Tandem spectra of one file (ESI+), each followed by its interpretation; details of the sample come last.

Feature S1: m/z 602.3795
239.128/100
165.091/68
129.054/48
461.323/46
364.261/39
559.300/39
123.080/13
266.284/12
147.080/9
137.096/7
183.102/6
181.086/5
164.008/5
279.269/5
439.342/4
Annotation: Low-mass fragments fit 137.096 C9H13O+, 129.054 C6H9O3+, 123.080 C8H11O+. Tentative formulas, best first: C31H57NO8P+ (score 0.36, explains 89%). Retention time: 23.9 min.

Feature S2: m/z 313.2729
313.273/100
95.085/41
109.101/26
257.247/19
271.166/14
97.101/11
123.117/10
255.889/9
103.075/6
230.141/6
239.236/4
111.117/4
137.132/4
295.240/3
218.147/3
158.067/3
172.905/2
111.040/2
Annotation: Likely the lipid MG 16:0 (C19H38O4, [M+H-H2O]+). Retention time: 24.2 min.
Annotated peaks: m/z 95.085 C7H11+; m/z 97.101 C7H13+; m/z 103.075 C5H11O2+; m/z 109.101 C8H13+; m/z 111.117 C8H15+; m/z 123.117 C9H15+; m/z 137.132 C10H17+; m/z 239.236 C16H31O+ loss of C3H6O2; m/z 257.247 C16H33O2+ loss of C3H4O; m/z 313.273 C19H37O3+ (precursor)

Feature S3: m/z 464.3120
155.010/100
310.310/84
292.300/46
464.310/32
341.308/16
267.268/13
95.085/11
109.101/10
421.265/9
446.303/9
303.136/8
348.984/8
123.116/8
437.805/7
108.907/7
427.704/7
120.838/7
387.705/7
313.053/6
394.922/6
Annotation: C23H47NO6P+; most likely C23H46NO6P as [M+H]+. No structure assigned. Likely class: Glycerophospholipids. Retention time: 24.3 min.
Annotated peaks: m/z 95.085 C7H11+; m/z 109.101 C8H13+; m/z 123.116 C9H15+; m/z 155.010 C3H8O5P+; m/z 267.268 C18H35O+; m/z 292.300 C20H38N+; m/z 310.310 C20H40NO+; m/z 446.303 C23H45NO5P+ loss of H2O; m/z 464.310 C23H47NO6P+ (precursor)

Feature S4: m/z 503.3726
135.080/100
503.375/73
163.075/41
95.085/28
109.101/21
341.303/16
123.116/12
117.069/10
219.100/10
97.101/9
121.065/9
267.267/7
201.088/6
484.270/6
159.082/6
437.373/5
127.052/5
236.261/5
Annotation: Low-mass fragments fit 135.080 C9H11O+, 123.116 C9H15+, 121.065 C8H9O+, 117.069 C9H9+, 109.101 C8H13+, 97.101 C7H13+, 95.085 C7H11+. Retention time: 24.4 min.

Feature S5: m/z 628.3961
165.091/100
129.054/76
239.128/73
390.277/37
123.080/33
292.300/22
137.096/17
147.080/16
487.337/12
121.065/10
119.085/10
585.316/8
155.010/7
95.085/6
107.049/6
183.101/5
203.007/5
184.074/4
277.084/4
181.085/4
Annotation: Low-mass fragments fit 137.096 C9H13O+, 129.054 C6H9O3+, 123.080 C8H11O+, 121.065 C8H9O+, 119.085 C9H11+, 107.049 C7H7O+, 95.085 C7H11+. Tentative formulas, best first: C33H59NO8P+ (score 0.48, explains 94%). Retention time: 24.5 min.

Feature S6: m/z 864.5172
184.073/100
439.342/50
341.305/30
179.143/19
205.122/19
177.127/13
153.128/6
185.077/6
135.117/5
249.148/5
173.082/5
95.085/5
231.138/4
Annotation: Low-mass fragments fit 153.128 C10H17O+, 135.117 C10H15+. Retention time: 24.6 min.

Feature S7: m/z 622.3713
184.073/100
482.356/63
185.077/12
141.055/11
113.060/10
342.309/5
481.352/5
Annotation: Best ion formula, uncertain: C30H57NO10P+. Retention time: 25.0 min.
Annotated peaks: m/z 113.060 C6H9O2+; m/z 141.055 C7H9O3+; m/z 184.073 C5H15NO4P+; m/z 481.352 C28H49O6+

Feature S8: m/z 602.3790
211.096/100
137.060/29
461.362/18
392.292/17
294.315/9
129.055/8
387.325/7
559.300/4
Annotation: Likely the lipid PE 26:3 (C31H56NO8P, [M+H]+). Retention time: 25.3 min.
Annotated peaks: m/z 129.055 C6H9O3+; m/z 137.060 C8H9O2+; m/z 211.096 C11H15O4+; m/z 294.315 C20H40N+; m/z 387.325 C26H43O2+; m/z 392.292 C20H43NO4P+; m/z 461.362 C29H49O4+

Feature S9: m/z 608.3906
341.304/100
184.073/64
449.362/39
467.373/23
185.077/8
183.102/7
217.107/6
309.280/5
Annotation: Best ion formula, uncertain: C30H59NO9P+. Retention time: 25.4 min.
Annotated peaks: m/z 183.102 C10H15O3+; m/z 184.073 C5H15NO4P+; m/z 217.107 C10H17O5+; m/z 309.280 C20H37O2+; m/z 341.304 C21H41O3+; m/z 449.362 C28H49O4+; m/z 467.373 C28H51O5+

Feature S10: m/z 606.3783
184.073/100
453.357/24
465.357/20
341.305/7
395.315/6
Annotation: Tentative formulas, best first: C37H52NO6+ (score 0.44, explains 89%). Retention time: 25.5 min.

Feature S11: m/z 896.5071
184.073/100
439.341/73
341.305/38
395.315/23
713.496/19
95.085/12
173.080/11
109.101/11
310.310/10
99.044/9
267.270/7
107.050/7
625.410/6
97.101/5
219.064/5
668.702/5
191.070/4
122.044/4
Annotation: Low-mass fragments fit 109.101 C8H13+, 107.050 C7H7O+, 95.085 C7H11+. Retention time: 25.5 min.

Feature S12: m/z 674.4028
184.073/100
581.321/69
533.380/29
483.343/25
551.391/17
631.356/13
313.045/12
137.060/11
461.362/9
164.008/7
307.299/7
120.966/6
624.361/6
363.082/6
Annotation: Best ion formula, uncertain: C34H61NO10P+. Retention time: 25.6 min.
Annotated peaks: m/z 137.060 C8H9O2+; m/z 184.073 C5H15NO4P+; m/z 307.299 C21H39O+; m/z 461.362 C29H49O4+; m/z 483.343 C24H52O7P+; m/z 533.380 C32H53O6+; m/z 551.391 C32H55O7+; m/z 581.321 C31H50O8P+ loss of C3H11NO2

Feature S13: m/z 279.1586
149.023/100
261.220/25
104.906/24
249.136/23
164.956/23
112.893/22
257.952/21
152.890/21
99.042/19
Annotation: C16H23O4+; most likely C16H22O4 as [M+H]+. No structure assigned. Retention time: 26.0 min.

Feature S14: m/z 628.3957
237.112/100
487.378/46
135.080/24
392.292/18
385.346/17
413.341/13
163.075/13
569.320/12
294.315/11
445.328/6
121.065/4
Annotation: A weak lead: PE 28:4, C33H58NO8P, [M+H]+. Retention time: 26.2 min.
Annotated peaks: m/z 121.065 C8H9O+; m/z 135.080 C9H11O+; m/z 163.075 C10H11O2+; m/z 237.112 C13H17O4+; m/z 294.315 C20H40N+; m/z 385.346 C27H45O+; m/z 392.292 C20H43NO4P+; m/z 413.341 C28H45O2+; m/z 487.378 C31H51O4+

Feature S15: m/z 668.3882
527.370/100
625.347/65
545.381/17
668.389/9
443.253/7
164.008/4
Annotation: A weak lead: PE 28:3;O, C33H60NO9P, [M+Na]+. Another ion of the same compound would help confirm this. Retention time: 26.4 min.
Annotated peaks: m/z 164.008 C2H8NNaO4P+; m/z 527.370 C31H52NaO5+; m/z 625.347 C31H55NaO9P+ loss of C2H5N; m/z 668.389 C33H60NNaO9P+ (precursor)

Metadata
Sample origin: Papio anubis
MS platform: LTQ Orbitrap Velos (Thermo Scientific)
Sample metadata: material: fetal cardiac tissue
Dataset: MetaboLights MTBLS426 - GNPS Sexual dimorphism in the fetal cardiac response to maternal nutrient restriction.
